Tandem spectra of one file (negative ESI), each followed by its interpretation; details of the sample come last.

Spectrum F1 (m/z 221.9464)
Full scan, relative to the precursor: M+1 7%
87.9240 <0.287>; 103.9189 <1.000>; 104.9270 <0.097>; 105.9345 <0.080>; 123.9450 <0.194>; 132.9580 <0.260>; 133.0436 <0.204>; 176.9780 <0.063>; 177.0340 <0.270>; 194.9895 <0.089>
Likely inorganic or metal-containing ion. RT = 10.6 min Energy setting: 30.

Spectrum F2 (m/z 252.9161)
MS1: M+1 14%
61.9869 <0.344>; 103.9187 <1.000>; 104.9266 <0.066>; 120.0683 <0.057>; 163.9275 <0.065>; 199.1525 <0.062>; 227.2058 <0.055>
Likely inorganic or metal-containing ion. RT = 11.2 min Energy setting: 30.

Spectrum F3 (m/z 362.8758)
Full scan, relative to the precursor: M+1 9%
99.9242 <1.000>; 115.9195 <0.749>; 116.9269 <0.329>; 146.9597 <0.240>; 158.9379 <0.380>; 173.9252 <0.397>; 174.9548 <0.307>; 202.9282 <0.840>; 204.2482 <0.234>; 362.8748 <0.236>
Likely inorganic or metal-containing ion. RT = 10.2 min Energy setting: 30.

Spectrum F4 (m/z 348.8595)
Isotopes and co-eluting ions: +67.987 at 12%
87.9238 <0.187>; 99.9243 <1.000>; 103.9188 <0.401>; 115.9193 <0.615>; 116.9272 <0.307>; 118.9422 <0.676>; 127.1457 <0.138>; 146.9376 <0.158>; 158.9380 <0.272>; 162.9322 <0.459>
Likely inorganic or metal-containing ion. RT = 10.6 min Energy setting: 30.

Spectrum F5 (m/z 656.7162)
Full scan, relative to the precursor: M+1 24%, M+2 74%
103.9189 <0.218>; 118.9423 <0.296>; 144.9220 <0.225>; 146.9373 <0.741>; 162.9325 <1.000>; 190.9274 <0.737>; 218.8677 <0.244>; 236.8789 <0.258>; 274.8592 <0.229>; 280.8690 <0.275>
Likely inorganic or metal-containing ion. RT = 10.4 min Energy setting: 30.

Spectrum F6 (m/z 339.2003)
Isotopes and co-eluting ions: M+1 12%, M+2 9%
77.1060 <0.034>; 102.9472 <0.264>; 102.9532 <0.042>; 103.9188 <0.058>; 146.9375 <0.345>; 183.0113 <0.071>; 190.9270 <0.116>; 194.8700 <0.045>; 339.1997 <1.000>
Tentative composition C19H31O3S-. RT = 10.2 min Energy setting: 30.

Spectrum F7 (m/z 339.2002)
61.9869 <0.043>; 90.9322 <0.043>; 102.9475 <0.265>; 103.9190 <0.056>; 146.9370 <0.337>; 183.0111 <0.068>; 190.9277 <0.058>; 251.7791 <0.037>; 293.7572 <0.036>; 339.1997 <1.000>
Tentative composition C19H31O3S-. RT = 11.0 min Energy setting: 30.

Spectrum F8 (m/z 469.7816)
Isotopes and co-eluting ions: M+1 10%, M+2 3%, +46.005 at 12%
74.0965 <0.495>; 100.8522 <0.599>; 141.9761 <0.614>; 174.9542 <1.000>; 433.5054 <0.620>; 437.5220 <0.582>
Likely inorganic or metal-containing ion. RT = 10.6 min Energy setting: 30.

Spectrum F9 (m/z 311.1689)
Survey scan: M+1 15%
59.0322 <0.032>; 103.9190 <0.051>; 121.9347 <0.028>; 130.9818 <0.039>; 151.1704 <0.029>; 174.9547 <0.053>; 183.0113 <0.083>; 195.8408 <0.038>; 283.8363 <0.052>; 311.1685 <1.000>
Tentative composition C17H27O3S-. A better scan would help confirm this. RT = 10.6 min Energy setting: 30.

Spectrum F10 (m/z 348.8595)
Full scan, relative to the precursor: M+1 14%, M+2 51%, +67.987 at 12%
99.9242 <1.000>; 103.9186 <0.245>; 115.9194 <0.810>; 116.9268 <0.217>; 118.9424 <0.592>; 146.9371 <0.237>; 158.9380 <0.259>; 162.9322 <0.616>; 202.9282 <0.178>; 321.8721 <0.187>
Likely inorganic or metal-containing ion. RT = 11.3 min Energy setting: 30.

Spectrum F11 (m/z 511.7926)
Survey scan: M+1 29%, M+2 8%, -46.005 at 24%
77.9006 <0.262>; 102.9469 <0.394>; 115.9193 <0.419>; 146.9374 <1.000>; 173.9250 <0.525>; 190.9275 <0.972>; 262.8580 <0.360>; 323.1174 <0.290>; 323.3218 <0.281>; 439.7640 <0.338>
Likely inorganic or metal-containing ion. RT = 11.0 min Energy setting: 30.

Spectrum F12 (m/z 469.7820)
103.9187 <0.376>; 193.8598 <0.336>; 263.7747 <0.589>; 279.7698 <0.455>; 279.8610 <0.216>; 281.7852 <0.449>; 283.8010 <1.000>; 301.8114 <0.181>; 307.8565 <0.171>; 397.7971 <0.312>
Likely inorganic or metal-containing ion. RT = 11.4 min Energy setting: 30.

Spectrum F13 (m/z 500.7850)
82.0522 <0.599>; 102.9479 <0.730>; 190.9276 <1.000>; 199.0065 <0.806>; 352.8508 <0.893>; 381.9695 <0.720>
Likely inorganic or metal-containing ion. RT = 11.0 min Energy setting: 30.

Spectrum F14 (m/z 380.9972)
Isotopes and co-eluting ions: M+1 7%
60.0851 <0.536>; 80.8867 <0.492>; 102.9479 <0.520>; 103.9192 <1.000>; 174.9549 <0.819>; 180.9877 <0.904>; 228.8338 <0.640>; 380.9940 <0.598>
Likely inorganic or metal-containing ion. RT = 10.8 min Energy setting: 30.

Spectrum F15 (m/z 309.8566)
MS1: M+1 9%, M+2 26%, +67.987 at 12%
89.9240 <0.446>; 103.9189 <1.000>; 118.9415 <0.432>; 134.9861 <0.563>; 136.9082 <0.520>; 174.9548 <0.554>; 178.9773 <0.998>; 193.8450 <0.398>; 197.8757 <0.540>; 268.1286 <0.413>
Likely inorganic or metal-containing ion. RT = 11.1 min Energy setting: 30.

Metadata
Species named by the depositors: Reticulitermes speratus
Instrument: Q Exactive
Sample: organism: Reticulitermes speratus; tissue: Queen food; isolate: QF_MT552
Repository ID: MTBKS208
